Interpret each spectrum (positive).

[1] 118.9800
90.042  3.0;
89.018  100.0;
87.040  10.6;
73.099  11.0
Reads as inorganic or metal-containing ion. This scan alone may not settle the call. Eluted at 10.7 min.

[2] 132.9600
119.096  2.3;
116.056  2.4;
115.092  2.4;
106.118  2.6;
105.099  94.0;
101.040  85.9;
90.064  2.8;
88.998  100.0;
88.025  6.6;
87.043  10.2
Reads as inorganic or metal-containing ion. This scan alone may not settle the call. Eluted at 10.8 min.

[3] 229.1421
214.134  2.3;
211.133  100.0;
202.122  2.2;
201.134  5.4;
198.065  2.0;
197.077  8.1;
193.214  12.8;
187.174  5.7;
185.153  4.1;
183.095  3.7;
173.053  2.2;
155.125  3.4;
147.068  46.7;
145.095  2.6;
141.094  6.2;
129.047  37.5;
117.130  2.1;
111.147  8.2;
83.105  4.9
Ion formula probably C12H21O4+. This scan alone may not settle the call. Eluted at 10.7 min.
Fragment ions: 211.133 C12H19O3+ (loss of H2O); 185.153 C11H21O2+ (loss of CO2)

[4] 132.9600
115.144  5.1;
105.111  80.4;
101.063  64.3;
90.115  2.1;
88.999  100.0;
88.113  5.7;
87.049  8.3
Reads as inorganic or metal-containing ion. This scan alone may not settle the call. Eluted at 10.7 min.

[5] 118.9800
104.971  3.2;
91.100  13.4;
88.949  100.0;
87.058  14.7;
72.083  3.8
Reads as inorganic or metal-containing ion. This scan alone may not settle the call. Eluted at 10.8 min.

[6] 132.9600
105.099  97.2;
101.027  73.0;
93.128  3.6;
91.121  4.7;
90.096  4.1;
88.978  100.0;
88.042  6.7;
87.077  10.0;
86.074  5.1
Reads as inorganic or metal-containing ion. This scan alone may not settle the call. Eluted at 10.8 min.

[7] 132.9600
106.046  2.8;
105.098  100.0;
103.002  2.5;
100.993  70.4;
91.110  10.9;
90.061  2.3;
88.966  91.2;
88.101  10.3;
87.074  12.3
Reads as inorganic or metal-containing ion. This scan alone may not settle the call. Eluted at 10.8 min.

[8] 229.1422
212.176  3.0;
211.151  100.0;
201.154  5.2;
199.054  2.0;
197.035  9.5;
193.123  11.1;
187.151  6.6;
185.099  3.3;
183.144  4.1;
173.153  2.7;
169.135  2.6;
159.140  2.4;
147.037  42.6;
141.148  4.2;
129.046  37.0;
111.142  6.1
Ion formula probably C12H21O4+. This scan alone may not settle the call. Some main peaks are unassigned, so the spectrum may be mixed. Eluted at 10.8 min.

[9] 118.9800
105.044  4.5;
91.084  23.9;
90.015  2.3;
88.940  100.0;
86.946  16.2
Reads as inorganic or metal-containing ion. This scan alone may not settle the call. Eluted at 10.8 min.

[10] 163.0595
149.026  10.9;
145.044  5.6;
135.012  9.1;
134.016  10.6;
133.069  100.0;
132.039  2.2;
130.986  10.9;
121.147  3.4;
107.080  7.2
Ion formula probably C6H11O5+. This scan alone may not settle the call. Some main peaks are unassigned, so the spectrum may be mixed. Eluted at 10.7 min.

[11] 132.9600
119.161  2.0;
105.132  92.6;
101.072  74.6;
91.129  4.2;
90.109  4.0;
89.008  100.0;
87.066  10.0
Reads as inorganic or metal-containing ion. This scan alone may not settle the call. Eluted at 10.8 min.

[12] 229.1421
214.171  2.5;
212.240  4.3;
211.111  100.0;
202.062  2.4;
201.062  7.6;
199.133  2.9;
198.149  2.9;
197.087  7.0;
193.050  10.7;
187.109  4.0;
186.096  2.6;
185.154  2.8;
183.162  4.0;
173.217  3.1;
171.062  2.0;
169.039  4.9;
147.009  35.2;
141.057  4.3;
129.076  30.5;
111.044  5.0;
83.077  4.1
Ion formula probably C12H21O4+. This scan alone may not settle the call. Some main peaks are unassigned, so the spectrum may be mixed. Eluted at 10.8 min.

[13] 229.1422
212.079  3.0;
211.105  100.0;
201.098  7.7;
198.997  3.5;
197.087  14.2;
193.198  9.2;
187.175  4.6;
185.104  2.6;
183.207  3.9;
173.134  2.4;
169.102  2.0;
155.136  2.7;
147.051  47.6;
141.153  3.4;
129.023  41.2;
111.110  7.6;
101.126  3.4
Ion formula probably C12H21O4+. This scan alone may not settle the call. Some main peaks are unassigned, so the spectrum may be mixed. Eluted at 10.8 min.

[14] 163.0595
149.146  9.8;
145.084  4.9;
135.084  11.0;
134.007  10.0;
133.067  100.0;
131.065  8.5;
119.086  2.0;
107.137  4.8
Ion formula probably C6H11O5+. This scan alone may not settle the call. Some main peaks are unassigned, so the spectrum may be mixed. Eluted at 10.8 min.

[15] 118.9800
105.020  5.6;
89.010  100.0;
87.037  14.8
Reads as inorganic or metal-containing ion. This scan alone may not settle the call. Eluted at 10.8 min.

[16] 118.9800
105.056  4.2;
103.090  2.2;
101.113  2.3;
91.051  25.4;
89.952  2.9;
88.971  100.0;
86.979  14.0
Reads as inorganic or metal-containing ion. This scan alone may not settle the call. Eluted at 10.8 min.

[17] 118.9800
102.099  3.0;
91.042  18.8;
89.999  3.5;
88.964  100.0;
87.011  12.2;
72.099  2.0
Reads as inorganic or metal-containing ion. This scan alone may not settle the call. Eluted at 10.8 min.

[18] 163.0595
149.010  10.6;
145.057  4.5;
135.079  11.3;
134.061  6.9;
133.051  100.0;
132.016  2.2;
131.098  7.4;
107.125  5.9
Ion formula probably C6H11O5+. This scan alone may not settle the call. Eluted at 10.8 min.
Fragment ions: 133.051 C5H9O4+ (loss of CH2O)

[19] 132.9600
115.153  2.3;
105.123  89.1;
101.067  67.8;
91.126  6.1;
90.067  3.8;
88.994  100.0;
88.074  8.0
Reads as inorganic or metal-containing ion. This scan alone may not settle the call. Eluted at 10.8 min.

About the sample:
Organism or sample type: Homo sapiens
Acquired on: LTQ Orbitrap Velos (Thermo Scientific)
Preparation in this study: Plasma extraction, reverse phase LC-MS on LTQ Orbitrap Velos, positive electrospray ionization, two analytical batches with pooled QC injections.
Sample metadata: material: maternal plasma
Title: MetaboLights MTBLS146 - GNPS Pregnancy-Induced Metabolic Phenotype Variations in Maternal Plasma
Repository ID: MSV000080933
